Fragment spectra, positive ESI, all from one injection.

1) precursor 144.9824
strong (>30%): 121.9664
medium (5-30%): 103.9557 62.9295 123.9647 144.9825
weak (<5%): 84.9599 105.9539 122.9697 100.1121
Likely inorganic or metal-containing ion. Confidence 0.80. RT = 3.7 min

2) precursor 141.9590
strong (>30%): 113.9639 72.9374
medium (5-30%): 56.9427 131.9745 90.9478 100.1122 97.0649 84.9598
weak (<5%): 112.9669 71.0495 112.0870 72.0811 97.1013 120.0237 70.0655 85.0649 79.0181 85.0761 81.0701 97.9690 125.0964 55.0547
Likely inorganic or metal-containing ion. Confidence 0.80. RT = 3.7 min

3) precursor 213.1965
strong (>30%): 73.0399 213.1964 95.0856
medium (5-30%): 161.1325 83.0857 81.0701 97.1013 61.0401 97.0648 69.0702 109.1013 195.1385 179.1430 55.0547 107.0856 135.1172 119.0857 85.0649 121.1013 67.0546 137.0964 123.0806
Likely formula C12H24N2O ([M+H]+, ion C12H25N2O+). Confidence 0.78. RT = 3.7 min.
Peak formulas, by exact mass: 55.0547 C4H7+ | 67.0546 C5H7+ | 69.0702 C5H9+ | 73.0399 C2H5N2O+ | 81.0701 C6H9+ | 83.0857 C6H11+ | 85.0649 C5H9O+ | 95.0856 C7H11+ | 97.0648 C6H9O+ | 97.1013 C7H13+ | 107.0856 C8H11+ | 109.1013 C8H13+ | 121.1013 C9H13+ | 135.1172 C10H15+ | 213.1964 precursor
Structure candidates for C12H24N2O [M+H]+, most likely first: 0.20 C=CCCCCCCCCCNC(N)=O (in silico) | 0.80 none of these

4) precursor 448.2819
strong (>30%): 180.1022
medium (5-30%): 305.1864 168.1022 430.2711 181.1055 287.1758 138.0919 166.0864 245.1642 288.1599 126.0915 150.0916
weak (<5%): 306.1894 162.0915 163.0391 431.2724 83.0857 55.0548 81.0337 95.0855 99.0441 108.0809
Tentative composition C24H38N3O5+. Confidence 0.61. RT = 3.7 min.
Peak formulas, by exact mass: 126.0915 C7H12NO+ | 138.0919 C8H12NO+ | 150.0916 C9H12NO+ | 162.0915 C10H12NO+ | 163.0391 C9H7O3+ | 166.0864 C9H12NO2+ | 168.1022 C9H14NO2+ | 180.1022 C10H14NO2+ | 287.1758 C17H23N2O2+ | 288.1599 C17H22NO3+ | 305.1864 C17H25N2O3+ | 430.2711 C24H36N3O4+

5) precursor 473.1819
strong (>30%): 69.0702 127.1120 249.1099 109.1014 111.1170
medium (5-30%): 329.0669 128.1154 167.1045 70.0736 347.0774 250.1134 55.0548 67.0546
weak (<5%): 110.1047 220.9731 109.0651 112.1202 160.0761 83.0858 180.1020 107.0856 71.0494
Likely formula C20H34O9S ([M+Na]+, ion C20H34NaO9S+). Confidence 0.78. RT = 3.7 min.
Peak formulas, by exact mass: 55.0548 C4H7+ | 67.0546 C5H7+ | 69.0702 C5H9+ | 83.0858 C6H11+ | 109.0651 C7H9O+ | 109.1014 C8H13+ | 111.1170 C8H15+ | 127.1120 C8H15O+ | 167.1045 C8H16NaO2+ | 220.9731 C4H6NaO7S+ | 249.1099 C12H18NaO4+ | 329.0669 C12H18NaO7S+ | 347.0774 C12H20NaO8S+

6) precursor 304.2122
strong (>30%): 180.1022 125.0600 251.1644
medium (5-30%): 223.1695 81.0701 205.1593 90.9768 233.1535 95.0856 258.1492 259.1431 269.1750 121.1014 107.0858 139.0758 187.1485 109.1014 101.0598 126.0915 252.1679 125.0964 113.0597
Likely formula C15H26O5 ([M+NH4]+, ion C15H30NO5+). Confidence 0.98. RT = 3.8 min.
Peak formulas, by exact mass: 81.0701 C6H9+ | 95.0856 C7H11+ | 101.0598 C5H9O2+ | 107.0858 C8H11+ | 109.1014 C8H13+ | 113.0597 C6H9O2+ | 121.1014 C9H13+ | 125.0600 C7H9O2+ | 125.0964 C8H13O+ | 139.0758 C8H11O2+ | 187.1485 C14H19+ | 205.1593 C14H21O+ | 223.1695 C14H23O2+ | 233.1535 C15H21O2+ | 251.1644 C15H23O3+ | 269.1750 C15H25O4+
Structure candidates for C15H26O5 [M+NH4]+, most likely first: 0.11 7-oxopentadecanedioic acid, O=C(O)CCCCCCCC(=O)CCCCCC(=O)O | 0.89 none of these

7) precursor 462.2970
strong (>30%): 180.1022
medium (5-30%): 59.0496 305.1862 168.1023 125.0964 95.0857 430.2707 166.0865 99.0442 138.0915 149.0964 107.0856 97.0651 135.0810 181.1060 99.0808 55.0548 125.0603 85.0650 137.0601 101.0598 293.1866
Tentative composition C25H40N3O5+. Another ion of the same compound would help confirm this. Confidence 0.60. RT = 3.8 min.
Peak formulas, by exact mass: 55.0548 C4H7+ | 59.0496 C3H7O+ | 85.0650 C5H9O+ | 95.0857 C7H11+ | 97.0651 C6H9O+ | 99.0442 C5H7O2+ | 99.0808 C6H11O+ | 101.0598 C5H9O2+ | 107.0856 C8H11+ | 125.0603 C7H9O2+ | 125.0964 C8H13O+ | 135.0810 C9H11O+ | 137.0601 C8H9O2+ | 138.0915 C8H12NO+ | 149.0964 C10H13O+ | 166.0865 C9H12NO2+ | 168.1023 C9H14NO2+ | 180.1022 C10H14NO2+ | 293.1866 C16H25N2O3+ | 305.1862 C17H25N2O3+ | 430.2707 C24H36N3O4+

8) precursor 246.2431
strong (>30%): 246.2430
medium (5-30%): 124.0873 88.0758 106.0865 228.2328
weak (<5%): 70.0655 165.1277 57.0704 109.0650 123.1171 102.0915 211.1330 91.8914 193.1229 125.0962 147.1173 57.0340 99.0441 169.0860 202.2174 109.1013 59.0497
The ion is C14H32NO2+. Confidence 1.00. RT = 3.8 min.
Peak formulas, by exact mass: 57.0340 C3H5O+ | 57.0704 C4H9+ | 59.0497 C3H7O+ | 109.1013 C8H13+ | 123.1171 C9H15+ | 125.0962 C8H13O+ | 202.2174 C12H28NO+ | 228.2328 C14H30NO+ | 246.2430 precursor

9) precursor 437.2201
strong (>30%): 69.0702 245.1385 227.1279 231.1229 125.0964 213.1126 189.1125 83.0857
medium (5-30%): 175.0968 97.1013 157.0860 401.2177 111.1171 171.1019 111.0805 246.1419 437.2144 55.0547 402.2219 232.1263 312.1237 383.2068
Low-mass fragments fit 171.1019 C9H15O3+, 157.0860 C8H13O3+, 125.0964 C8H13O+, 111.1171 C8H15+, 111.0805 C7H11O+, 97.1013 C7H13+, 83.0857 C6H11+, 69.0702 C5H9+, 55.0547 C4H7+. RT = 3.8 min

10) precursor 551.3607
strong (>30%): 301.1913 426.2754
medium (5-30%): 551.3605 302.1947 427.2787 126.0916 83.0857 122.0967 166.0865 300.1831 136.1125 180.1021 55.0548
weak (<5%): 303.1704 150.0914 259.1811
Tentative composition C32H47N4O4+. Confidence 0.50. RT = 3.8 min.
Peak formulas, by exact mass: 55.0548 C4H7+ | 83.0857 C6H11+ | 122.0967 C8H12N+ | 126.0916 C7H12NO+ | 136.1125 C9H14N+ | 166.0865 C9H12NO2+ | 180.1021 C10H14NO2+ | 301.1913 C18H25N2O2+ | 426.2754 C25H36N3O3+ | 551.3605 precursor

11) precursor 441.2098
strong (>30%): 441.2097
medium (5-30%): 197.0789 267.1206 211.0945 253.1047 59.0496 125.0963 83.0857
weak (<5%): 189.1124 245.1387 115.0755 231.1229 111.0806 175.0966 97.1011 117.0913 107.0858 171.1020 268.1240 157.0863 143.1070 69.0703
Tentative composition C20H34NaO9+. RT = 3.8 min.
Peak formulas, by exact mass: 59.0496 C3H7O+ | 69.0703 C5H9+ | 83.0857 C6H11+ | 97.1011 C7H13+ | 107.0858 C8H11+ | 111.0806 C7H11O+ | 115.0755 C6H11O2+ | 117.0913 C6H13O2+ | 125.0963 C8H13O+ | 143.1070 C8H15O2+ | 157.0863 C8H13O3+ | 171.1020 C9H15O3+ | 175.0966 C8H15O4+ | 189.1124 C9H17O4+ | 197.0789 C8H14NaO4+ | 211.0945 C9H16NaO4+ | 231.1229 C11H19O5+ | 245.1387 C12H21O5+ | 253.1047 C11H18NaO5+ | 267.1206 C12H20NaO5+ | 441.2097 precursor

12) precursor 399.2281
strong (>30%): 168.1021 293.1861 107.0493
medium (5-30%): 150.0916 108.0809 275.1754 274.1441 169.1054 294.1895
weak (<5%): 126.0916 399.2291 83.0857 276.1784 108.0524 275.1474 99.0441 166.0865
Likely formula C23H30N2O4 ([M+H]+, ion C23H31N2O4+). Confidence 0.85. RT = 3.8 min.
Peak formulas, by exact mass: 107.0493 C7H7O+ | 108.0809 C7H10N+ | 150.0916 C9H12NO+ | 168.1021 C9H14NO2+ | 274.1441 C16H20NO3+ | 275.1754 C16H23N2O2+ | 293.1861 C16H25N2O3+ | 399.2291 precursor

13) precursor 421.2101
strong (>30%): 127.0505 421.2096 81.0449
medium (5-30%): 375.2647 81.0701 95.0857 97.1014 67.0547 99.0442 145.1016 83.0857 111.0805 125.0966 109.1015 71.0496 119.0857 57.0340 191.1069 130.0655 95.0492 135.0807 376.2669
Likely formula C23H30N2O4 ([M+Na]+, ion C23H30N2NaO4+). Another ion of the same compound would help confirm this. Confidence 0.79. RT = 3.8 min.
Peak formulas, by exact mass: 57.0340 C3H5O+ | 67.0547 C5H7+ | 71.0496 C4H7O+ | 81.0449 C4H5N2+ | 81.0701 C6H9+ | 83.0857 C6H11+ | 95.0492 C6H7O+ | 95.0857 C7H11+ | 97.1014 C7H13+ | 99.0442 C5H7O2+ | 109.1015 C8H13+ | 111.0805 C7H11O+ | 119.0857 C9H11+ | 125.0966 C8H13O+ | 127.0505 C5H7N2O2+ | 130.0655 C9H8N+ | 135.0807 C9H11O+ | 145.1016 C11H13+ | 191.1069 C12H15O2+ | 421.2096 precursor

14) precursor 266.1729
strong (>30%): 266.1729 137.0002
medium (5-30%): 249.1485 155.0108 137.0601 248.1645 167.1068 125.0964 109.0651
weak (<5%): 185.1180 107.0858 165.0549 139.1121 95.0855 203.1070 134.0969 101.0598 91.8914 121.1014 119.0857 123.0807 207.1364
The ion is C13H25NNaO3+. Another ion of the same compound would help confirm this. RT = 3.8 min

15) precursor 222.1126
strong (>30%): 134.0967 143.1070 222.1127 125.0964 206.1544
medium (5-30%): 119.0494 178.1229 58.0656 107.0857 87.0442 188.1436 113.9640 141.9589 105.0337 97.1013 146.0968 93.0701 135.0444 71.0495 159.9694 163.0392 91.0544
Likely formula C12H16NO3 ([M]+, ion C12H16NO3+). Confidence 0.79. RT = 3.8 min.
Peak formulas, by exact mass: 58.0656 C3H8N+ | 71.0495 C4H7O+ | 87.0442 C4H7O2+ | 91.0544 C7H7+ | 93.0701 C7H9+ | 97.1013 C7H13+ | 105.0337 C7H5O+ | 107.0857 C8H11+ | 119.0494 C8H7O+ | 125.0964 C8H13O+ | 134.0967 C9H12N+ | 135.0444 C8H7O2+ | 146.0968 C10H12N+ | 163.0392 C9H7O3+ | 178.1229 C11H16NO+ | 222.1127 precursor
Structure candidates for C12H16NO3 [M]+, most likely first: 0.11 C[N+](C)(C)C(C(=O)O)C(=O)c1ccccc1 (in silico) | 0.89 none of these

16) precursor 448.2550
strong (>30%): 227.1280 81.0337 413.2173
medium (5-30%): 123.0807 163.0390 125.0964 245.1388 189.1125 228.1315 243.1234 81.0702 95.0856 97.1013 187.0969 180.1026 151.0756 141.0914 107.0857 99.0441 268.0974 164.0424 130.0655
Tentative composition C21H38NO9+. RT = 3.9 min.
Peak formulas, by exact mass: 81.0337 C5H5O+ | 81.0702 C6H9+ | 95.0856 C7H11+ | 97.1013 C7H13+ | 99.0441 C5H7O2+ | 107.0857 C8H11+ | 123.0807 C8H11O+ | 125.0964 C8H13O+ | 141.0914 C8H13O2+ | 151.0756 C9H11O2+ | 163.0390 C9H7O3+ | 180.1026 C10H14NO2+ | 187.0969 C9H15O4+ | 189.1125 C9H17O4+ | 227.1280 C12H19O4+ | 243.1234 C12H19O5+ | 245.1388 C12H21O5+ | 413.2173 C21H33O8+

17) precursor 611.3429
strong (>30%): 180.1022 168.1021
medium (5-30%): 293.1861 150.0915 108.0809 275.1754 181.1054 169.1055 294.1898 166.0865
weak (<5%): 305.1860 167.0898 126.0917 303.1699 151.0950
Tentative composition C33H47N4O7+. Confidence 0.85. RT = 3.9 min.
Peak formulas, by exact mass: 108.0809 C7H10N+ | 150.0915 C9H12NO+ | 166.0865 C9H12NO2+ | 168.1021 C9H14NO2+ | 180.1022 C10H14NO2+ | 275.1754 C16H23N2O2+ | 293.1861 C16H25N2O3+ | 305.1860 C17H25N2O3+

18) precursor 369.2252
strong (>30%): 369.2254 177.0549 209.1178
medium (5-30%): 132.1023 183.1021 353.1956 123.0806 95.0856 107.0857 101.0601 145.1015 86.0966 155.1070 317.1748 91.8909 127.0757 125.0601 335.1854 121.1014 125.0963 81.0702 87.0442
Low-mass fragments fit 155.1070 C9H15O2+, 145.1015 C11H13+, 132.1023 C6H14NO2+, 127.0757 C7H11O2+, 125.0963 C8H13O+, 125.0601 C7H9O2+, 123.0806 C8H11O+, 121.1014 C9H13+, 107.0857 C8H11+, 101.0601 C5H9O2+, 95.0856 C7H11+, 87.0442 C4H7O2+, 86.0966 C5H12N+, 81.0702 C6H9+. Commonly read as 86.0966 (leucine or isoleucine immonium), though other structures fit. RT = 3.9 min

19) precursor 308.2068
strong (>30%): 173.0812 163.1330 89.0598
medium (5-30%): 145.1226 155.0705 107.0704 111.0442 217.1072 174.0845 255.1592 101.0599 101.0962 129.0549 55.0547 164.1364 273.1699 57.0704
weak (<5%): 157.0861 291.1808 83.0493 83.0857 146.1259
The ion is C14H30NO6+. Confidence 1.00. RT = 3.9 min.
Peak formulas, by exact mass: 55.0547 C4H7+ | 57.0704 C4H9+ | 89.0598 C4H9O2+ | 101.0599 C5H9O2+ | 101.0962 C6H13O+ | 107.0704 C4H11O3+ | 111.0442 C6H7O2+ | 129.0549 C6H9O3+ | 145.1226 C8H17O2+ | 155.0705 C8H11O3+ | 157.0861 C8H13O3+ | 163.1330 C8H19O3+ | 255.1592 C14H23O4+ | 273.1699 C14H25O5+

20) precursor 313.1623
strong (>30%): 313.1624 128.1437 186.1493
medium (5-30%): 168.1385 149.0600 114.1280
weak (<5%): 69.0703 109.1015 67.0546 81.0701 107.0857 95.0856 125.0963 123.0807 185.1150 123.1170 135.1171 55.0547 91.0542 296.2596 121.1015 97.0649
The ion is C14H26NaO6+. Another ion of the same compound would help confirm this. Some main peaks are unassigned, so the spectrum may be mixed. RT = 3.9 min

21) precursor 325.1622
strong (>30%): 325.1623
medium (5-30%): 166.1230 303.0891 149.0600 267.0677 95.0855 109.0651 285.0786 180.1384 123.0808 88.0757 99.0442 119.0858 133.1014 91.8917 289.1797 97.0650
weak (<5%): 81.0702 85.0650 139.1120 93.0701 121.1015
Tentative composition C15H26NaO6+. The call may need more than this one scan. Confidence 0.63. RT = 3.9 min.
Peak formulas, by exact mass: 81.0702 C6H9+ | 85.0650 C5H9O+ | 93.0701 C7H9+ | 95.0855 C7H11+ | 97.0650 C6H9O+ | 99.0442 C5H7O2+ | 109.0651 C7H9O+ | 119.0858 C9H11+ | 121.1015 C9H13+ | 123.0808 C8H11O+ | 133.1014 C10H13+ | 139.1120 C9H15O+ | 149.0600 C9H9O2+ | 325.1623 precursor

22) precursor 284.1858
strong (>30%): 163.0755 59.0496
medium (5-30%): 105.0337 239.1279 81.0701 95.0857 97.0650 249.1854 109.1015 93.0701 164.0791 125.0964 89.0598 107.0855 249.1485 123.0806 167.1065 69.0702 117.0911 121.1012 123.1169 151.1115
Likely formula C15H22O4 ([M+NH4]+, ion C15H26NO4+). Confidence 0.83. RT = 4.0 min.
Peak formulas, by exact mass: 59.0496 C3H7O+ | 69.0702 C5H9+ | 81.0701 C6H9+ | 93.0701 C7H9+ | 95.0857 C7H11+ | 97.0650 C6H9O+ | 105.0337 C7H5O+ | 107.0855 C8H11+ | 109.1015 C8H13+ | 117.0911 C6H13O2+ | 121.1012 C9H13+ | 123.0806 C8H11O+ | 123.1169 C9H15+ | 125.0964 C8H13O+ | 151.1115 C10H15O+ | 167.1065 C10H15O2+ | 239.1279 C13H19O4+ | 249.1485 C15H21O3+

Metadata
Organism or sample type: Homo sapiens
Instrument: Q Exactive
Study design: Untargeted LC-MS metabolomics of human stool samples from an Alzheimer's disease research center cohort.
Material: stool
Title: U19 Stanford ADRC Samples
Tags: metabolomics, stool samples
